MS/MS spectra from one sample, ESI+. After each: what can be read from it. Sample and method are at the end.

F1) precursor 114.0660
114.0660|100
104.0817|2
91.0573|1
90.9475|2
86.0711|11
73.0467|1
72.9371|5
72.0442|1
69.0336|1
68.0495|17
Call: Tentative composition C4H8N3O+. Retention time: 3.0 min.

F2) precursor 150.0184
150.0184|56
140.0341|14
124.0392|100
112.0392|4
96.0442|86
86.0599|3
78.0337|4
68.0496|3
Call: The ion is C7H4NO3+. Much of the strong signal is not assigned to this ion. Retention time: 2.9 min.

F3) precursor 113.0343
113.0345|100 precursor
96.0395|2
96.0079|19 C4H2NO2+ (NH3 lost)
95.0238|3 C4H3N2O+ (H2O lost)
70.0287|31 C3H4NO+ (HNCO lost)
Call: Likely Uracil, O=c1cc[nH]c(=O)[nH]1 (C4H4N2O2, [M+H]+). Confidence 0.81. Retention time: 2.7 min.
Candidates for C4H4N2O2 [M+H]+, with the chance of each: Uracil, O=c1cc[nH]c(=O)[nH]1 (81%); none of these (19%)

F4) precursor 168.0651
168.0652|100 precursor
150.0545|14 C8H8NO2+ (H2O lost)
150.0183|80
144.9597|6
140.0809|5
140.0705|9 C7H10NO2+ (CO lost)
140.0341|12 C6H6NO3+ (C2H4 lost)
139.9820|7
139.1698|4
138.0548|16 C7H8NO2+ (CH2O lost)
127.0387|4 C6H7O3+ (C2H3N lost)
126.0549|19 C6H8NO2+ (C2H2O lost)
124.0392|77 C6H6NO2+ (C2H4O lost)
122.0598|46 C7H8NO+ (CH2O2 lost)
116.9663|7
114.0659|6
109.0757|5
109.0517|9 C6H7NO+•
108.0442|7 C6H6NO+ (C2H4O2 lost)
105.9628|5
98.0601|5 C5H8NO+ (C3H2O2 lost)
97.9625|4
97.0761|4
96.0442|21 C5H6NO+ (C3H4O2 lost)
94.0651|13 C6H8N+ (C2H2O3 lost)
85.0283|7 C4H5O2+ (C4H5NO lost)
83.0491|4 C5H7O+ (C3H3NO2 lost)
58.9951|5
Call: The ion is C8H10NO3+. Confidence 0.99. Retention time: 3.0 min.

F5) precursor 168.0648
168.0654|27 precursor
150.0549|2
150.0184|100
143.0323|7
140.0341|4 C6H6NO3+ (C2H4 lost)
138.0548|13 C7H8NO2+ (CH2O lost)
126.0549|8 C6H8NO2+ (C2H2O lost)
124.0392|96 C6H6NO2+ (C2H4O lost)
122.0600|4
98.0603|4
96.0442|25 C5H6NO+ (C3H4O2 lost)
Call: The ion is C8H10NO3+. Confidence 0.99. Retention time: 2.9 min.

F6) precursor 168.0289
168.0281|11 precursor
150.0184|100 C7H4NO3+ (H2O lost)
143.0326|7
140.0339|4
138.0547|3
126.0548|2
124.0392|93 C6H6NO2+ (CO2 lost)
122.0599|3
96.0442|20 C5H6NO+ (C2O3 lost)
Call: Tentatively quinolinic acid, O=C(O)c1cccnc1C(=O)O (C7H5NO4, [M+H]+). Confidence 0.65. Retention time: 2.9 min.
Candidates for C7H5NO4 [M+H]+, with the chance of each: quinolinic acid, O=C(O)c1cccnc1C(=O)O (65%); none of these (35%)

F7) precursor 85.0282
85.0283|100 precursor
71.9518|2
67.0542|2
58.0289|1
57.0701|1
57.0337|20 C3H5O+ (CO lost)
56.9650|9
55.0181|2 C3H3O+ (CH2O lost)
Call: Likely formula C4H4O2 ([M+H]+, ion C4H5O2+). Confidence 0.87. Retention time: 3.0 min.

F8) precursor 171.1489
171.1489|100 precursor
156.0639|4
153.1017|4
153.0658|5
153.0547|2
125.0705|4
123.0550|3
100.0756|7 C5H10NO+ (C4H9N lost)
96.0679|2
89.0708|49 C3H9N2O+ (C6H10 lost)
86.0967|1
85.8764|1
84.0442|2 C4H6NO+ (C5H13N lost)
83.0853|7 C6H11+ (C3H8N2O lost)
72.0443|25 C3H6NO+ (C6H13N lost)
68.9973|2
65.0574|1
56.9650|1
55.9378|1
55.0545|2
Call: [M+H]+ of C9H18N2O; a weak lead is 3-Cyclohexyl-1,1-dimethylurea, CN(C)C(=O)NC1CCCCC1 or something close to it. Confidence 0.55. Retention time: 3.0 min.
Candidates for C9H18N2O [M+H]+, with the chance of each: 3-Cyclohexyl-1,1-dimethylurea, CN(C)C(=O)NC1CCCCC1 (32%); none of these (68%)

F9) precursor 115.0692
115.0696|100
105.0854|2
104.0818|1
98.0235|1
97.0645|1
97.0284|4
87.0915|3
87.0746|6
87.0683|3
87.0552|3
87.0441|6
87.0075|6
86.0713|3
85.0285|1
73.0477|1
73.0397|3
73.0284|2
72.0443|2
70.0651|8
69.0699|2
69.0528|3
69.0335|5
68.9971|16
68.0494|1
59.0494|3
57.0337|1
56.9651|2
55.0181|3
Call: Tentative composition C4H8N3O+. What was isolated is the M+1 isotope of that ion. Retention time: 2.9 min.

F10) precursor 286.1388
286.1393|11 precursor
241.9729|6
229.1179|5 C10H17N2O4+ (C2H3NO lost)
155.0813|69 C7H11N2O2+
154.0972|26 C7H12N3O+
132.0654|6 C5H10NO3+
127.0864|100 C6H11N2O+
110.0600|5 C6H8NO+
70.0651|26 C4H8N+
Call: Likely Glycyl-prolyl-hydroxyproline, NCC(=O)N1CCCC1C(=O)N1CC(O)CC1C(=O)O or a close isomer (C12H19N3O5, [M+H]+). Confidence 0.76. Retention time: 2.8 min.
Candidates for C12H19N3O5 [M+H]+, with the chance of each: Glycyl-prolyl-hydroxyproline, NCC(=O)N1CCCC1C(=O)N1CC(O)CC1C(=O)O (76%); Gly-Pro-Hyp, NCC(=O)N1CCCC1C(=O)N1CCC(O)C1C(=O)O (3%); none of these (21%)

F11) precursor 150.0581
140.0340|14
124.0391|100
112.0390|5
96.0442|96 C5H6NO+ (H6OS lost)
90.0371|2
86.0599|41 C4H8NO+ (CH4OS lost)
78.0337|4
68.0495|3
Call: Likely formula C5H11NO2S ([M+H]+, ion C5H12NO2S+). A better scan would help confirm this. Confidence 0.79. Retention time: 2.9 min.

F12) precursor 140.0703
140.0705|100 precursor
138.0549|55
129.9789|3
123.0634|5
122.0599|62 C7H8NO+ (H2O lost)
122.0233|9
116.9720|8
116.9650|17
112.0754|15 C6H10NO+ (CO lost)
112.0389|8 C5H6NO2+ (C2H4 lost)
112.0215|3
112.0109|18
111.9682|4
111.0076|4
98.9839|4
98.0599|4 C5H8NO+ (C2H2O lost)
97.0883|3
96.0808|3 C6H10N+ (CO2 lost)
96.0442|3 C5H6NO+ (C2H4O lost)
95.0729|4
94.0650|27 C6H8N+ (CH2O2 lost)
84.0443|5 C4H6NO+ (C3H4O lost)
80.9451|3
78.0339|5 C5H4N+ (C2H6O2 lost)
70.0651|6 C4H8N+ (C3H2O2 lost)
70.0005|13
68.9971|18 C3HO2+ (C4H9N lost)
68.0494|4 C4H6N+ (C3H4O2 lost)
Call: Likely formula C7H9NO2 ([M+H]+, ion C7H10NO2+). A better scan would help confirm this. Confidence 0.70. Retention time: 2.8 min.

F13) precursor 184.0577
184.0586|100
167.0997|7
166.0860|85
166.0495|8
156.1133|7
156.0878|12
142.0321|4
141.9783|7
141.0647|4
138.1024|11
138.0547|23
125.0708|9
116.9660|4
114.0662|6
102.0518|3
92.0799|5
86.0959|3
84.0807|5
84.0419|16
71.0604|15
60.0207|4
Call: Tentative composition C6H11NNaO4+. Another ion of the same compound would help confirm this. Retention time: 3.0 min.

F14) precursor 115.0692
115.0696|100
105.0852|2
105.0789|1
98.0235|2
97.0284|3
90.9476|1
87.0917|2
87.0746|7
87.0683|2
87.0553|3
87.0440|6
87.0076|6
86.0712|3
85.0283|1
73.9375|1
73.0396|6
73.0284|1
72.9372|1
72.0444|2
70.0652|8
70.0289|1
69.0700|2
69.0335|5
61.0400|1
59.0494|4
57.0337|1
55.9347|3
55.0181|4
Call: Neutral losses: CO to 87.0746. No confident formula. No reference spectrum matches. Retention time: 2.8 min.

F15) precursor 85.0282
85.0283|100 precursor
71.9518|2
67.0542|3
57.0700|1
57.0337|24 C3H5O+ (CO lost)
56.9650|6
55.0182|3 C3H3O+ (CH2O lost)
Call: Likely formula C4H4O2 ([M+H]+, ion C4H5O2+). Confidence 0.86. Retention time: 2.8 min.

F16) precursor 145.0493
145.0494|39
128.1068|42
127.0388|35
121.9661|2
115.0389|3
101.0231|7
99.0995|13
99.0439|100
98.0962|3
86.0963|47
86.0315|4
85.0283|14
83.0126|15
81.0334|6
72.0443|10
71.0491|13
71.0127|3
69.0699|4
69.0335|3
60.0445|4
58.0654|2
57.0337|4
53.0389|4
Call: Neutral losses: H2O to 127.0388, CH2O2 to 99.0439, C2H4O2 to 85.0283, C2H2O3 to 71.0491. Low-mass fragments fit 127.0388 C6H7O3+, 101.0231 C4H5O3+, 99.0439 C5H7O2+, 85.0283 C4H5O2+, 83.0126 C4H3O2+, 81.0334 C5H5O+, 72.0443 C3H6NO+, 71.0491 C4H7O+. No confident formula. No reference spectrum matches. Retention time: 2.7 min.

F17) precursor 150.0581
150.0548|9
140.0338|5
124.0391|40
122.0600|4
122.0192|4
112.0389|2
96.0443|37 C5H6NO+ (H6OS lost)
90.0370|6 C3H8NS+ (C2H4O2 lost)
86.0599|100 C4H8NO+ (CH4OS lost)
Call: Likely formula C5H11NO2S ([M+H]+, ion C5H12NO2S+). A better scan would help confirm this. Confidence 0.80. Retention time: 3.0 min.

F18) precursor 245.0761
245.0769|19 precursor
227.1028|3
227.0659|16 C9H11N2O5+ (H2O lost)
209.0558|3
199.0715|8 C8H11N2O4+ (CH2O2 lost)
182.0446|3
181.0605|14 C8H9N2O3+ (CH2O2 + H2O lost)
155.0809|3
140.0704|5 C7H10NO2+
134.0446|100 C4H8NO4+
116.0341|9 C4H6NO3+
100.0757|6 C5H10NO+
88.0391|13 C3H6NO2+
84.0443|57 C4H6NO+
74.0235|3
70.0651|30 C4H8N+
60.0809|6 C3H10N+
58.0654|3
Call: [M+H]+ of C9H12N2O6; a weak lead is PyroGlu-Asp, O=C(O)CC(NC(=O)C1CCC(=O)N1)C(=O)O or something close to it. Confidence 0.65. Retention time: 3.0 min.
Candidates for C9H12N2O6 [M+H]+, with the chance of each: PyroGlu-Asp, O=C(O)CC(NC(=O)C1CCC(=O)N1)C(=O)O (65%); none of these (35%)

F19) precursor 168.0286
168.0287|31 precursor
150.1023|5
150.0547|10
150.0184|90 C7H4NO3+ (H2O lost)
144.9588|7
143.0327|5
141.9177|5
140.0703|12
140.0338|20 C6H6NO3+ (CO lost)
138.0549|24
126.0550|35
124.0392|100 C6H6NO2+ (CO2 lost)
122.0598|58
116.9658|5
114.0662|7
109.0759|7
109.0521|9
108.0444|7
105.9627|6
98.0598|12
96.0442|32 C5H6NO+ (C2O3 lost)
95.0489|9
94.0650|7
85.0284|5 C4H5O2+ (C3HNO2 lost)
58.9953|6
55.0181|5 C3H3O+
53.0388|5 C4H5+
Call: Tentatively quinolinic acid, O=C(O)c1cccnc1C(=O)O (C7H5NO4, [M+H]+). Another ion of the same compound would help confirm this. Confidence 0.54. Retention time: 3.0 min.

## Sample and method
Species: Homo sapiens
Sample metadata: method: LC-MS/MS positive, data-dependent MS2 setting IE2; treatment: nonsmokers; material: urine
Data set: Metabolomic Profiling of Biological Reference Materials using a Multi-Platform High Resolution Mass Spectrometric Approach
